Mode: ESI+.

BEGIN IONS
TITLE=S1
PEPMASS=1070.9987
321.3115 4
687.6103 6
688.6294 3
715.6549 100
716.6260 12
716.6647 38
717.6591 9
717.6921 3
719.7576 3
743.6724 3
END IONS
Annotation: The ion is C69H132NO6+. A better scan would help confirm this. Retention 737 s. Collision energy 20.

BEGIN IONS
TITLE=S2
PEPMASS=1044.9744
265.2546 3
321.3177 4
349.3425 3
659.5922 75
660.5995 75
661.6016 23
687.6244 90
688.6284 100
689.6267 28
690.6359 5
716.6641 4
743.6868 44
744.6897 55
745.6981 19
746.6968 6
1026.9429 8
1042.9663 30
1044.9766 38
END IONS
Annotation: The ion is C67H128NO6+. What was isolated is the M+2 isotope of that ion. Retention 707 s. Collision energy 20.

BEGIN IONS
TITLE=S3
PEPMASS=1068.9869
433.4203 6
657.5637 12
657.5880 26
658.5816 7
685.5845 18
685.6194 100
686.6136 32
687.6180 9
713.6201 20
713.6602 16
714.6215 8
714.6502 11 C47H86O4+•
771.7245 48 C51H95O4+
772.7204 32 C50H94NO4+
772.7668 5
867.8271 11
1051.9399 10
1052.9873 6
END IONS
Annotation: The ion is C69H130NO6+. Likely class: Glycerolipids. A better scan would help confirm this. Estimated probability 0.93. Retention 711 s. Collision energy 20.

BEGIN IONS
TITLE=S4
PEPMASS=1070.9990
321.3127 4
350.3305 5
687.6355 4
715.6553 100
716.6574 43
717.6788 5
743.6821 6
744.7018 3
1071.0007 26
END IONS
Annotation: The ion is C69H132NO6+. A better scan would help confirm this. Retention 736 s. Collision energy 20.

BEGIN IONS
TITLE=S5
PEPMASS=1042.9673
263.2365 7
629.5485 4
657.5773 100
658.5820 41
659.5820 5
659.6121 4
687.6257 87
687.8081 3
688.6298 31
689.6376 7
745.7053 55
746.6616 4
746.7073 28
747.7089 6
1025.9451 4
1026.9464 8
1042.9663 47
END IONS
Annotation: The ion is C67H128NO6+. A better scan would help confirm this. Retention 720 s. Collision energy 20.

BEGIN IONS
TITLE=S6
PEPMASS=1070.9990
322.3178 8
687.6217 7
715.5714 3
715.6492 100 C46H85NO4+•
716.6540 37
716.6863 12
717.6785 5 C47H89O4+
743.6826 5
1071.0106 28 C69H132NO6+ precursor
END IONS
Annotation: The ion is C69H132NO6+. Likely class: Glycerolipids. A better scan would help confirm this. Estimated probability 0.92. Retention 736 s. Collision energy 20.

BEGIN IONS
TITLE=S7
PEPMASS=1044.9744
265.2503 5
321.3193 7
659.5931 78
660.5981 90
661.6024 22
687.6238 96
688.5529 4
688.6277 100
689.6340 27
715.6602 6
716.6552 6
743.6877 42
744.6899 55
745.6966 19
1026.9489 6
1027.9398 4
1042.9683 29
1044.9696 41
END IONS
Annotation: The ion is C67H128NO6+. What was isolated is the M+2 isotope of that ion. Retention 706 s. Collision energy 20.

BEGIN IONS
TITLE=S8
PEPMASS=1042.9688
245.2346 3
263.2386 7 C18H31O+
321.3163 4
583.5595 4
657.5760 100
658.5807 48
659.5914 12
685.6155 4
687.6248 94 C45H83O4+
688.6295 45
689.6251 14
745.7045 68 C49H93O4+
746.7123 28
747.7033 6
1025.9666 4
1026.9583 3
1042.9663 54 C67H128NO6+ precursor
END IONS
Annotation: The ion is C67H128NO6+. Likely class: Glycerolipids. Estimated probability 1.00. Retention 718 s. Collision energy 20.

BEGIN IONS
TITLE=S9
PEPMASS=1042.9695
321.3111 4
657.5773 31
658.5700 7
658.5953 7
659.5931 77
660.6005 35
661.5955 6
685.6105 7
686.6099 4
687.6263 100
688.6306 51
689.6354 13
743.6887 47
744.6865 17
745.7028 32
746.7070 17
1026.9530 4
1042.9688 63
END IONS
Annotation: Ion formula probably C67H128NO6+. Retention 710 s. Collision energy 20.

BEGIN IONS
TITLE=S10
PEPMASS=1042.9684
335.2647 4
657.5795 79 C43H77O4+
658.5826 37
659.5710 9
685.6031 7
687.6239 100
688.6122 20
688.6469 15 C41H86NO6+
689.6340 11 C44H83NO4+•
690.6431 5 C44H84NO4+
743.6674 5
744.6910 4 C48H90NO4+
745.7062 72 C49H93O4+
746.6892 16
746.7170 29
747.7271 10 C49H95O4+
1026.9755 5
1042.9683 83 C67H128NO6+ precursor
END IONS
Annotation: The ion is C67H128NO6+. Likely class: Glycerolipids. Estimated probability 0.98. Retention 723 s. Collision energy 20.

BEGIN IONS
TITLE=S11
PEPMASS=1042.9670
263.2287 8
319.2594 7
396.3483 6 C24H46NO3+
629.5428 6
657.5773 100
658.5729 53 C42H76NO4+
658.5980 21 C39H80NO6+
659.5783 17
659.6207 9 C40H83O6+
686.6035 7
687.6288 93 C45H83O4+
688.6041 69 C44H80O5+•
689.6412 15 C45H85O4+
745.6515 28
745.6989 57 C48H91NO4+•
746.7022 93 C48H92NO4+
1026.9462 14 C66H124NO6+ (loss of CH4)
1042.9686 64 C67H128NO6+ precursor
END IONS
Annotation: Ion formula probably C67H128NO6+. Likely class: Glycerolipids. Estimated probability 0.88. Retention 724 s. Collision energy 20.

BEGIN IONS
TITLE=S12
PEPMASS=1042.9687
263.2384 8 C18H31O+
321.3127 6
657.5780 93 C43H77O4+
658.5804 47 C42H76NO4+
659.5836 23
659.6108 16
660.5651 6
660.6030 13 C43H80O4+•
685.6150 8 C45H81O4+
687.6231 100
688.6316 40
689.6299 16
743.6910 9 C49H91O4+
745.7045 66 C49H93O4+
746.7045 35 C48H92NO4+
747.7101 5
1025.9498 6 C67H125O6+ (loss of NH3)
1042.9727 86 C67H128NO6+ precursor
END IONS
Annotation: The ion is C67H128NO6+. Likely class: Glycerolipids. Estimated probability 1.00. Retention 712 s. Collision energy 20.

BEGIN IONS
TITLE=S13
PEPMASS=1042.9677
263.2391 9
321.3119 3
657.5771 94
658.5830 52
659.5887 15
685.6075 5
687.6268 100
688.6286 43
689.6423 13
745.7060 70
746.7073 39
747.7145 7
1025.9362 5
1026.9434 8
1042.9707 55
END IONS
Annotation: Ion C67H128NO6+, likely [M+NH4]+ of C67H124O6; structure open. Retention 717 s. Collision energy 20.

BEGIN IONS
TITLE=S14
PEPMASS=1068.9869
350.3303 7
657.5859 27
658.5670 7
685.6063 100
686.5846 13 C44H78O5+•
686.6174 31 C45H82O4+•
687.6237 9
694.8909 5
713.6226 19
713.6507 21
714.6270 11
714.6579 11 C43H88NO6+
743.6718 7
771.7240 60 C51H95O4+
772.7225 30 C50H94NO4+
1051.9489 8
1052.9517 7 C68H126NO6+ (loss of CH4)
1068.9836 61 C69H130NO6+ precursor
END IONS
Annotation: The ion is C69H130NO6+. Likely class: Glycerolipids. A better scan would help confirm this. Estimated probability 0.93. Retention 710 s. Collision energy 20.

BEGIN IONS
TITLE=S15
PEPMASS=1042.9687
123.1150 7
149.1388 9
263.2311 7
630.5349 6
657.5546 28
657.5775 88
658.5412 8
658.5868 53 C43H78O4+•
685.6134 6 C45H81O4+
686.6161 8
687.5886 19 C44H79O5+
687.6249 100 C45H83O4+
688.6261 50
689.6240 8
745.6979 85 C48H91NO4+•
746.6956 40
1027.9326 6
1042.9702 87 C67H128NO6+ precursor
END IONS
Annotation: The ion is C67H128NO6+. Likely class: Glycerolipids. A better scan would help confirm this. Estimated probability 0.97. Retention 721 s. Collision energy 20.

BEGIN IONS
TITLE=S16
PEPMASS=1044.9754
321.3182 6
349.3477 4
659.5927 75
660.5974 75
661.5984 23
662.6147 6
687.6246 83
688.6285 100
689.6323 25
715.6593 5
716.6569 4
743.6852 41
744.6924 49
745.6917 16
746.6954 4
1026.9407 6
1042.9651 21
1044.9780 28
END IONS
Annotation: The ion is C67H128NO6+. What was isolated is the M+2 isotope of that ion. Retention 705 s. Collision energy 20.

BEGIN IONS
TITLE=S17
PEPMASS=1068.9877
329.2827 12 C23H37O+
657.5609 37
658.5668 26
659.5946 17 C43H79O4+
685.6047 78 C44H79NO4+•
685.6315 43 C42H85O6+
686.6191 39 C45H82O4+•
713.6312 44 C46H83NO4+•
771.6939 24
771.7327 46
772.6836 13 C49H90NO5+
772.7224 48 C50H94NO4+
773.7129 12
1033.9836 12
1051.9695 19
1052.9829 16
1053.9822 18
1068.9835 100 C69H130NO6+ precursor
END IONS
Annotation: Ion formula probably C69H130NO6+. Likely class: Glycerolipids. Estimated probability 0.80. Retention 714 s. Collision energy 20.

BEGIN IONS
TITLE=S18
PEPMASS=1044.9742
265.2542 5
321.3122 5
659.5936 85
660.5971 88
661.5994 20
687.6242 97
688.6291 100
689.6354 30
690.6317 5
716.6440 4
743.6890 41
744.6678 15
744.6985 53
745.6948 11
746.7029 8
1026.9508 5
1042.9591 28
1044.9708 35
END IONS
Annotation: The ion is C67H128NO6+. What was isolated is the M+2 isotope of that ion. Retention 708 s. Collision energy 20.

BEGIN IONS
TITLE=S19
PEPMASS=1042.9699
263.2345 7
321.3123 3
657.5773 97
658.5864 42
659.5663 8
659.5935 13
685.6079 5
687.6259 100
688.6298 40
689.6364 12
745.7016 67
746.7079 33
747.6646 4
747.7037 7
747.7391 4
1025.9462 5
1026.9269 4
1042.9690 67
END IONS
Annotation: The ion is C67H128NO6+. A better scan would help confirm this. Retention 716 s. Collision energy 20.

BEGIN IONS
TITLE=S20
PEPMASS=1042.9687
263.2433 5
339.2941 5
425.4052 5
657.4761 7
657.5804 100 C43H77O4+
658.5821 33
659.5877 9
687.6261 71 C45H83O4+
688.6128 20
688.6436 21 C41H86NO6+
689.6359 5
745.7012 66
745.7510 7
746.6913 15
746.7280 13
747.7089 9
1026.9056 5
1042.9735 48 C67H128NO6+ precursor
END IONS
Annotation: The ion is C67H128NO6+. Likely class: Glycerolipids. A better scan would help confirm this. Estimated probability 0.97. Retention 721 s. Collision energy 20.

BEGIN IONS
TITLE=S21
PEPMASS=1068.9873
647.4901 7
657.5617 16
657.5854 25 C43H77O4+
658.5684 12
658.6132 6 C43H80NO3+
685.6094 100 C45H81O4+
686.5840 20 C44H78O5+•
686.6124 60 C44H80NO4+
687.6065 8
713.6390 48
714.6392 20 C46H84NO4+
715.6548 8
771.7087 50 C50H93NO4+•
771.7554 11 C52H99O3+
772.7094 18
772.7491 8
1051.9480 12
1068.9828 54 C69H130NO6+ precursor
END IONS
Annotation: The ion is C69H130NO6+. Likely class: Glycerolipids. A better scan would help confirm this. Estimated probability 0.94. Retention 713 s. Collision energy 20.

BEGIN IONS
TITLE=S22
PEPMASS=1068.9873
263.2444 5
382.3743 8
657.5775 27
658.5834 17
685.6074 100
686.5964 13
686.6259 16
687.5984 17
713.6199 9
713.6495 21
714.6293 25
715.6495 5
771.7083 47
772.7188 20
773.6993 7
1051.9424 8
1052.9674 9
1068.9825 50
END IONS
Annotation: Ion formula probably C69H130NO6+. A better scan would help confirm this. Retention 712 s. Collision energy 20.

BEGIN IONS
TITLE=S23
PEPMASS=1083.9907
1017.9681 90 C68H125N2O3+ (loss of CH6O3)
1023.9154 100 C66H121NO6+•
END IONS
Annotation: Ion formula probably C69H131N2O6+. Another ion of the same compound would help confirm this. Estimated probability 0.90. Retention 705 s. Collision energy 20.

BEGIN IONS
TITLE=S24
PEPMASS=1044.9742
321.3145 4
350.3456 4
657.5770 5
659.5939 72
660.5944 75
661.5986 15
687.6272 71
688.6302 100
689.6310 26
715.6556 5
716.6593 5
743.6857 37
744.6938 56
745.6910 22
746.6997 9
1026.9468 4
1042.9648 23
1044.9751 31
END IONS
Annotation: The ion is C67H128NO6+. Likely class: Glycerolipids. What was isolated is the M+2 isotope of that ion. Estimated probability 0.93. Retention 708 s. Collision energy 20.

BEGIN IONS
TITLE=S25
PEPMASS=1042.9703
263.2385 6 C18H31O+
630.5530 5
657.5720 100 C42H75NO4+•
658.5787 38 C42H76NO4+
659.5886 8
687.6185 100 C44H81NO4+•
688.6295 49
689.6274 8
715.6454 5
745.6825 31
745.7197 33
746.6798 13 C48H90O5+•
746.7219 23
747.7112 9
768.8152 6
1025.9509 17 C67H125O6+ (loss of NH3)
1026.9584 8
1042.9708 90 C67H128NO6+ precursor
END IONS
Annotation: The ion is C67H128NO6+. Likely class: Glycerolipids. A better scan would help confirm this. Estimated probability 0.97. Retention 722 s. Collision energy 20.

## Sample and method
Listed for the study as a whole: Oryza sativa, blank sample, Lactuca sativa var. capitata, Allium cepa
Instrument: Waters Xevo G2 Q-Tof
Sample metadata: tissue: seed; organism: Brassica napus
Dataset: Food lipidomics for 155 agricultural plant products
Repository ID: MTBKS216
